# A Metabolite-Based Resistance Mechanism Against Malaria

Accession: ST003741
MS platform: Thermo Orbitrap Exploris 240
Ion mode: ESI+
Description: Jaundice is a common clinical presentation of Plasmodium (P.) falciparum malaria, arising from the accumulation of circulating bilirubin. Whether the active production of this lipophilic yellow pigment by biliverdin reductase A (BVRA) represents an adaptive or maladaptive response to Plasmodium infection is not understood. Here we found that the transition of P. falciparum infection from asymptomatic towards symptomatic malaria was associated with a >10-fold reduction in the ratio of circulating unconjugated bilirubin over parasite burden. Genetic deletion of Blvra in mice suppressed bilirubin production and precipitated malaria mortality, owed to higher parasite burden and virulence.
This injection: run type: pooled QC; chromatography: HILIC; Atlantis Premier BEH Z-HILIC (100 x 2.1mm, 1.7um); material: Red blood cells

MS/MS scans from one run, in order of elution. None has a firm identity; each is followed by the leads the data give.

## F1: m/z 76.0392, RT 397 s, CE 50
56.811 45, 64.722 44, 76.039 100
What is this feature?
Best ion formula, uncertain: C2H6NO2+. This scan alone may not settle the call.

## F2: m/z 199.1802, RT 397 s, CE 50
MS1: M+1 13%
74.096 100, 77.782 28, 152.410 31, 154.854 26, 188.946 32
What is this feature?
Best ion formula, uncertain: C11H23N2O+. Much of the strong signal is not assigned to this ion.

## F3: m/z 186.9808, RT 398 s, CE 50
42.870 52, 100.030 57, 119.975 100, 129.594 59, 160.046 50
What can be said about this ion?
Reads as inorganic or metal-containing ion. This scan alone may not settle the call. (p = 0.78) The spectrum may be mixed.

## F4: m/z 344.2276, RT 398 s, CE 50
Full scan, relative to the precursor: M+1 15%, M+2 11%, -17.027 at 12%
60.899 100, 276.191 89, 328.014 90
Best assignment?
Best ion formula, uncertain: C14H34NO8+. This scan alone may not settle the call. Much of the strong signal is not assigned to this ion.

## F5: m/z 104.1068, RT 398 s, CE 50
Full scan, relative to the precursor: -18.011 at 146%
45.337 9, 58.065 8 [C3H8N+ dimethyliminium], 60.081 19 [C3H10N+ protonated trimethylamine], 104.107 100 [precursor]
Which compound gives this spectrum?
[M]+ of C5H14NO: Choline, C[N+](C)(C)CCO. Likely class: Organonitrogen compounds. (p = 0.93).
Possible structures for C5H14NO [M]+ (probability): Choline, C[N+](C)(C)CCO 93%; something else 7%

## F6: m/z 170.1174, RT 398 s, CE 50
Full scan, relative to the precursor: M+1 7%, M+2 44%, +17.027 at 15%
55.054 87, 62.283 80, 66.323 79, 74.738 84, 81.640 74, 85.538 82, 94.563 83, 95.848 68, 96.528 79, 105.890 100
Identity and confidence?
Best ion formula, uncertain: C9H16NO2+. This scan alone may not settle the call. Much of the strong signal is not assigned to this ion.

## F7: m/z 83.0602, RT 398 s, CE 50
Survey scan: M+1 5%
42.034 100 [C2H4N+ loss of C2H3N], 50.755 3, 54.797 3, 67.321 3, 83.060 34 [precursor]
Best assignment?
Ion formula C4H7N2+; adduct and structure open. This scan alone may not settle the call. (p = 0.98)

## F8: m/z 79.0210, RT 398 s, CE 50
61.011 10 [C2H5S+ loss of H2O], 61.670 6, 63.998 22, 65.187 7, 79.021 100 [precursor]
Which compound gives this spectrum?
[M+H]+ of C2H6OS: Dimethyl sulfoxide, C[S+](C)[O-]. (p = 0.90).
Possible structures for C2H6OS [M+H]+ (probability): Dimethyl sulfoxide, C[S+](C)[O-] 90%; something else 10%

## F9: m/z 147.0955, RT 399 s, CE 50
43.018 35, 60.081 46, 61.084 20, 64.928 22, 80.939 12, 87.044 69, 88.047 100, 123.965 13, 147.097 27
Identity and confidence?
Ion formula C5H12N3O2+; adduct and structure open. The selected precursor is its M+1 isotope peak. The spectrum may be mixed.

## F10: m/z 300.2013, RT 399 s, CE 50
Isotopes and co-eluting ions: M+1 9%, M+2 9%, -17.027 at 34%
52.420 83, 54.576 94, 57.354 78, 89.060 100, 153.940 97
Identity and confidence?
Best ion formula, uncertain: C12H30NO7+. Another ion of the same compound would help confirm this. Much of the strong signal is not assigned to this ion.

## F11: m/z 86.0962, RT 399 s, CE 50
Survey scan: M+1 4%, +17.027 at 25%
44.049 22 [C2H6N+ loss of C3H6], 57.262 17, 86.097 100 [precursor]
What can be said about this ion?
C5H12N+; most likely C5H11N as [M+H]+. No structure assigned. This scan alone may not settle the call. (p = 0.82).
Possible structures (probability): Piperidine, C1CCNCC1 as [M+H]+ 28%; 4-aminopentan-2-ol, CC(N)CC(C)O as [M+H-H2O]+ 5%; 3-methylbutan-1-imine, CC(C)CC=N as [M+H]+ 3%; something else 64%

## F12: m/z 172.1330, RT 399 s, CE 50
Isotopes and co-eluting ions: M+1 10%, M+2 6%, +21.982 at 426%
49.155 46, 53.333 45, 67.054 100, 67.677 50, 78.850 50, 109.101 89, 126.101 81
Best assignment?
Ion formula C9H18NO2+; adduct and structure open. Much of the strong signal is not assigned to this ion.

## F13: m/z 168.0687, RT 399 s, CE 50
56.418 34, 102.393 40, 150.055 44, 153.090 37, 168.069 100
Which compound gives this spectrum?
Best ion formula, uncertain: C5H14NO3S+. This scan alone may not settle the call. The spectrum may be mixed.

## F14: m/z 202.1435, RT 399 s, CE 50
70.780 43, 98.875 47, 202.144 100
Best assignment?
Ion formula C10H20NO3+; adduct and structure open. This scan alone may not settle the call. The spectrum may be mixed.

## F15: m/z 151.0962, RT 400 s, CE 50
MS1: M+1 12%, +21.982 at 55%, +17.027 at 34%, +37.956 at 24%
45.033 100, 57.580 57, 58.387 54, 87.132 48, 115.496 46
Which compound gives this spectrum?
Ion formula C6H15O4+; adduct and structure open. This scan alone may not settle the call. Much of the strong signal is not assigned to this ion.

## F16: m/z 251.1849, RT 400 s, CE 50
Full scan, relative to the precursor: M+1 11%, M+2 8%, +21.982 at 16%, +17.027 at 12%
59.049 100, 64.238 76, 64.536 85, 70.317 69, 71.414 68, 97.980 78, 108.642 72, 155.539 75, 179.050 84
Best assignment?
Best ion formula, uncertain: C12H27O5+. Much of the strong signal is not assigned to this ion.
